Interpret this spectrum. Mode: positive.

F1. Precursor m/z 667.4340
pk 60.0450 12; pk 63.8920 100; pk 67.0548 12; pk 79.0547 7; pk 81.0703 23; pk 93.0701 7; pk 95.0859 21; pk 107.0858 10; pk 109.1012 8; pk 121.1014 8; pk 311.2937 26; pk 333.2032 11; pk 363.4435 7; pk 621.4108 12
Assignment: Low-mass fragments fit 109.1012 C8H13+, 107.0858 C8H11+, 95.0859 C7H11+, 93.0701 C7H9+, 81.0703 C6H9+, 79.0547 C6H7+. Formula: undetermined. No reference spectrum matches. Eluted at 502 s.

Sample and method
Sample origin: Euphorbiaceae
Mass spectrometer: Q-Exactive Plus
Preparation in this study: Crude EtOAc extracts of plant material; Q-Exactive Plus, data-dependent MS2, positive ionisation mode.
Extract: ethyl acetate
Setting: New Caledonia
Method: Q-Exactive Plus, ddMS2, positive mode
Material: plant crude extract
Title: New Caledonian Euphorbiaceae part1
Tags: euphorbiaceae, new-caledonia
Accession: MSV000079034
